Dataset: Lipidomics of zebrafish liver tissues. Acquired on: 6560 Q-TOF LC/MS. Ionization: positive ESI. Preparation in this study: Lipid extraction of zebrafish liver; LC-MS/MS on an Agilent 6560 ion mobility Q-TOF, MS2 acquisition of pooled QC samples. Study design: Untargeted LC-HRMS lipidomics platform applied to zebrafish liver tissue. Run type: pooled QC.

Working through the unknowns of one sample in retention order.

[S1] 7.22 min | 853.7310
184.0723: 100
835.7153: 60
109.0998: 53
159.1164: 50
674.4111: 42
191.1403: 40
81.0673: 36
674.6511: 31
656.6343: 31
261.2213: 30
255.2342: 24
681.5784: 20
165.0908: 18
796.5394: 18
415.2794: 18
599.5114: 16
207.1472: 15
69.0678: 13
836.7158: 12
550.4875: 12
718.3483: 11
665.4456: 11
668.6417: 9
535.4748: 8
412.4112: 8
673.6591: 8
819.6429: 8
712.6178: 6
Precursor loses H2O to 835.7153. Small ions: 159.1164 C12H15+. No formula scored well. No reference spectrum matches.

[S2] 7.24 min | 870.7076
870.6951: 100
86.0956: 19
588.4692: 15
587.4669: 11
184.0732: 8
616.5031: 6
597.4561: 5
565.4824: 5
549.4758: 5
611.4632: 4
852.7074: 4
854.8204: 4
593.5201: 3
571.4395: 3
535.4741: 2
Ion C50H97NO8P+, likely [M+H]+ of C50H96NO8P; structure open. A better scan would help confirm this.
Peak assignments: m/z 870.6951 C50H97NO8P+ precursor; m/z 616.5031 C35H71NO5P+; m/z 611.4632 C32H68O8P+; m/z 565.4824 C35H65O5+; m/z 535.4741 C34H63O4+; m/z 184.0732 C5H15NO4P+; m/z 86.0956 C5H12N+

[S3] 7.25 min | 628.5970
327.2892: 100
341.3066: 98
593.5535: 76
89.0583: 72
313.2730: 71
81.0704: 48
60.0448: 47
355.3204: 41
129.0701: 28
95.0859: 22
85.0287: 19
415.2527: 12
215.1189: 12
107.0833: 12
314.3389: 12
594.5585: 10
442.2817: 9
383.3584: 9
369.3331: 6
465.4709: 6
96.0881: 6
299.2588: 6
Ion formula C38H78NO5+; adduct and structure open. Likely class: Glycerolipids. A better scan would help confirm this.
Peak assignments: m/z 593.5535 C38H73O4+ loss of H2O + NH3; m/z 355.3204 C22H43O3+; m/z 327.2892 C20H39O3+; m/z 313.2730 C19H37O3+; m/z 299.2588 C18H35O3+; m/z 129.0701 C10H9+; m/z 95.0859 C7H11+; m/z 85.0287 C4H5O2+; m/z 81.0704 C6H9+

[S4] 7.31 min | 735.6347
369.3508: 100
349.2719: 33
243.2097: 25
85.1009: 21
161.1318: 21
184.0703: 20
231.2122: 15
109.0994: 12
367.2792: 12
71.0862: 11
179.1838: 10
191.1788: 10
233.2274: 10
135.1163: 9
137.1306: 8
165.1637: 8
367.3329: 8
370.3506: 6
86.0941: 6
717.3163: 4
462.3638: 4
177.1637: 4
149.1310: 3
Ion formula probably C49H83O4+. Likely class: Steroids and steroid derivatives. A better scan would help confirm this.
Peak assignments: m/z 369.3508 C27H45+; m/z 349.2719 C22H37O3+; m/z 243.2097 C18H27+; m/z 233.2274 C17H29+; m/z 191.1788 C14H23+; m/z 165.1637 C12H21+; m/z 161.1318 C12H17+; m/z 135.1163 C10H15+; m/z 85.1009 C6H13+; m/z 71.0862 C5H11+

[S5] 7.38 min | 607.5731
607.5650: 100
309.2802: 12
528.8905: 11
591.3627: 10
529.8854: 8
Ion formula probably C39H75O4+. A better scan would help confirm this.

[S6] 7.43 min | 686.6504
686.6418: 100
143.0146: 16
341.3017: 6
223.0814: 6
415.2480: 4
Ion formula C43H85NNaO3+; adduct and structure open. This ion alone may not settle the call.

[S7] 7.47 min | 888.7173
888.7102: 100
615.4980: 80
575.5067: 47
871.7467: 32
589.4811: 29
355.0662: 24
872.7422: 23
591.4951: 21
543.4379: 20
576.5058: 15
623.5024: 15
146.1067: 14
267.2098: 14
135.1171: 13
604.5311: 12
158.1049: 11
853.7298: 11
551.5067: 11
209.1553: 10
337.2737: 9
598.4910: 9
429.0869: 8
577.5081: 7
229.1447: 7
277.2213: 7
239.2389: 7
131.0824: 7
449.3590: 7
Ion formula probably C57H94NO6+. Likely class: Glycerolipids.
Peak assignments: m/z 888.7102 C57H94NO6+ precursor; m/z 623.5024 C41H67O4+; m/z 615.4980 C39H67O5+; m/z 604.5311 C38H70NO4+; m/z 598.4910 C39H66O4+•; m/z 591.4951 C37H67O5+; m/z 589.4811 C37H65O5+; m/z 551.5067 C38H65NO+•; m/z 543.4379 C35H59O4+; m/z 449.3590 C28H49O4+; m/z 337.2737 C21H37O3+; m/z 267.2098 C20H27+; m/z 229.1447 C12H21O4+; m/z 135.1171 C10H15+

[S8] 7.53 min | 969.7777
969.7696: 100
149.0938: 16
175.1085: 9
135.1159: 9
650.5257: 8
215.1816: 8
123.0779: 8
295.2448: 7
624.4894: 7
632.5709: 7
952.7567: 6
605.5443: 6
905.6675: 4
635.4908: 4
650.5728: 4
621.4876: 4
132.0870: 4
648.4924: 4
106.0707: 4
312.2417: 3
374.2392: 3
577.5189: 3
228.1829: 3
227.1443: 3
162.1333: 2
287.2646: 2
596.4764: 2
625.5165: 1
Ion formula probably C63H102NO6+. What was isolated is the M+1 isotope of that ion.

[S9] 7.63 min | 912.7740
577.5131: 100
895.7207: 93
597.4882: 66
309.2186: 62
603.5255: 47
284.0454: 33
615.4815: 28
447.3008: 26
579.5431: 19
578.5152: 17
Ion formula probably C55H103NNaO7+. This ion alone may not settle the call.
Peak assignments: m/z 615.4815 C36H66NNaO5+•; m/z 603.5255 C38H69NO4+•; m/z 597.4882 C37H66NaO4+; m/z 579.5431 C39H72NaO+; m/z 577.5131 C35H70NaO4+; m/z 309.2186 C20H30NaO+

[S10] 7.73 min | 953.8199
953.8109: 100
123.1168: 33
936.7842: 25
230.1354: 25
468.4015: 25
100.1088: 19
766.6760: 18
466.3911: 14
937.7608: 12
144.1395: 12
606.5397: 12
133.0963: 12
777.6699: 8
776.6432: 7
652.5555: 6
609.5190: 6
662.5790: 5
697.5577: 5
Precursor loses NH3 to 936.7842. Small ions: 133.0963 C5H13N2O2+, 123.1168 C9H15+. No formula scored well. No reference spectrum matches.

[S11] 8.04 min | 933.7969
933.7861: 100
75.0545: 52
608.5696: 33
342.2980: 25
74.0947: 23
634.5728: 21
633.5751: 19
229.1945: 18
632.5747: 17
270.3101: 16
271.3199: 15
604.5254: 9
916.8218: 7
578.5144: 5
Ion formula probably C61H105O6+. This ion alone may not settle the call.

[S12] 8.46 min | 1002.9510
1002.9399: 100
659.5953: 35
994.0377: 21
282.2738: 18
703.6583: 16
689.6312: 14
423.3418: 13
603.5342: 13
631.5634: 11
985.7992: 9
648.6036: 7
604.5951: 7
Ion formula probably C64H124NO6+.
Peak assignments: m/z 1002.9399 C64H124NO6+ precursor; m/z 703.6583 C46H87O4+; m/z 689.6312 C44H83NO4+•; m/z 659.5953 C43H79O4+; m/z 631.5634 C41H75O4+; m/z 603.5342 C39H71O4+

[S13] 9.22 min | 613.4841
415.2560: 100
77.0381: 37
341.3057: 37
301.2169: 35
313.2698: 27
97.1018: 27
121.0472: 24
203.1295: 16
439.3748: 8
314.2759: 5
Small ions: 97.1018 C7H13+, 77.0381 C6H5+. No formula scored well. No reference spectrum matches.

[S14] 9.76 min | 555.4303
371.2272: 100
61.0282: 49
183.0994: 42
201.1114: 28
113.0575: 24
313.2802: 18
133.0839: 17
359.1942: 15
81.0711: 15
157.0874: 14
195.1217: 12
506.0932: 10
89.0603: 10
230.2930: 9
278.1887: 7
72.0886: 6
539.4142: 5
Small ions: 89.0603 C4H9O2+, 61.0282 C2H5O2+. No formula scored well. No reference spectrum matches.

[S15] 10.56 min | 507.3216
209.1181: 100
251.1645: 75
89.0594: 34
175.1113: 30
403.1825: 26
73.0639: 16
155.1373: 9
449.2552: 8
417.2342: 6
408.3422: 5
Small ions: 89.0594 C4H9O2+. Possible markers: 89.0594 (polyethylene glycol unit). Candidate ion formulas, none certain: C25H47O10+ (score 0.44, explains 69%). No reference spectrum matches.

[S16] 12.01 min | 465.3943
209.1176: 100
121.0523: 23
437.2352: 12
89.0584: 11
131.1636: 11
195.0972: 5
Candidate ion formulas, none certain: C29H53O4+ (score 0.10, explains 37%). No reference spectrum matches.

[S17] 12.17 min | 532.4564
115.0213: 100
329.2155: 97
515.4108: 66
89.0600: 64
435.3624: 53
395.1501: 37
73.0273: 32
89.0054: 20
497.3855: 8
Small ions: 89.0600 C4H9O2+, 73.0273 C3H5O2+. Possible markers: 89.0600 (polyethylene glycol unit). No formula scored well. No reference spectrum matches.

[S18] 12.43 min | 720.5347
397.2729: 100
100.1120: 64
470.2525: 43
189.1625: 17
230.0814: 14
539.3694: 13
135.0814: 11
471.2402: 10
Small ions: 135.0814 C9H11O+, 100.1120 C6H14N+. No formula scored well. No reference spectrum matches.

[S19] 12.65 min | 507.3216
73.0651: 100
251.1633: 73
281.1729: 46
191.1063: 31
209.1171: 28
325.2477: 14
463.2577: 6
Small ions: 73.0651 C4H9O+. Candidate ion formulas, none certain: C26H43N4O6+ (score 0.12, explains 100%). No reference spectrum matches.
